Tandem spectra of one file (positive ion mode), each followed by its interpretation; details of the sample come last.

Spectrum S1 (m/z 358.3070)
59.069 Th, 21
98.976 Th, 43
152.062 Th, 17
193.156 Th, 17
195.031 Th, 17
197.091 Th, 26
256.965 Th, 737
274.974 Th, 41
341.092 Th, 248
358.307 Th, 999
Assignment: Best ion formula, uncertain: C22H41NNaO+. Another ion of the same compound would help confirm this. It comes off at 3.9 min.

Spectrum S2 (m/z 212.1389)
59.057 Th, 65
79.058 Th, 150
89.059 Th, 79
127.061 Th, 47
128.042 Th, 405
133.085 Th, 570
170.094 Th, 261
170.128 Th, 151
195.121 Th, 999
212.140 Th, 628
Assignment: Mass differences fit C2H2O to 170.128, C3H6 to 170.094. Low-mass fragments fit 170.128 C8H16N3O+. No confident formula. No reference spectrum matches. It comes off at 3.9 min.

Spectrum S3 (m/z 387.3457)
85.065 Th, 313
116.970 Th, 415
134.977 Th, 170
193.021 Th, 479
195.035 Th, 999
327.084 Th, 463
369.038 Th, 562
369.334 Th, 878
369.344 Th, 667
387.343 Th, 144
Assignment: Likely formula C23H46O4 ([M+H]+, ion C23H47O4+). Some main peaks are unassigned, so the spectrum may be mixed. It comes off at 4.0 min.

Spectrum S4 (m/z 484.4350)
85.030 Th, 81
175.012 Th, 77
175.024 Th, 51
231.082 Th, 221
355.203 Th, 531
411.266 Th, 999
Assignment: Best ion formula, uncertain: C29H58NO4+. It comes off at 4.1 min.

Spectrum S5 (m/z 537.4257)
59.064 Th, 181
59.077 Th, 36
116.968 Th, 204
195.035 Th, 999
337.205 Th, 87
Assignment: Tentative formulas, best first: C29H62O6P+ (score 0.15, explains 42%). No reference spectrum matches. It comes off at 4.2 min.

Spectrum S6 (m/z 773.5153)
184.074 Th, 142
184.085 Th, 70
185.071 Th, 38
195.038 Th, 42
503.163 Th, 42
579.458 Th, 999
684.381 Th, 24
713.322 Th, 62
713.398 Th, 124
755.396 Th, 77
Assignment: Best ion formula, uncertain: C41H75NO10P+. What was isolated is the M+1 isotope of that ion. It comes off at 4.3 min.

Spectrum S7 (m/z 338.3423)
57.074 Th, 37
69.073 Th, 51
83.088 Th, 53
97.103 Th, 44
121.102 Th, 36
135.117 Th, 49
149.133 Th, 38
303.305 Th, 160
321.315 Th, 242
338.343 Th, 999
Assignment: Ion formula C22H44NO+; adduct and structure open. A better scan would help confirm this. It comes off at 4.5 min.
Fragment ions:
  338.343: C22H44NO+ precursor
  321.315: C22H41O+ (loss of NH3)
  303.305: C22H39+ (loss of H2O + NH3)
  149.133: C11H17+
  135.117: C10H15+
  121.102: C9H13+

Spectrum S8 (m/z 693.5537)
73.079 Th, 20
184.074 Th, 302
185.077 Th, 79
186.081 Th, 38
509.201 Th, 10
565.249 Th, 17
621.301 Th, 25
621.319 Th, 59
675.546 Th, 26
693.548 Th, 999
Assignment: Tentative formulas, best first: C37H78N2O7P+ (score 0.40, explains 62%). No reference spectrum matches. It comes off at 4.8 min.

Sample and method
Species: Homo sapiens
Run details: method: QTOF positive mode; material: plasma
Dataset: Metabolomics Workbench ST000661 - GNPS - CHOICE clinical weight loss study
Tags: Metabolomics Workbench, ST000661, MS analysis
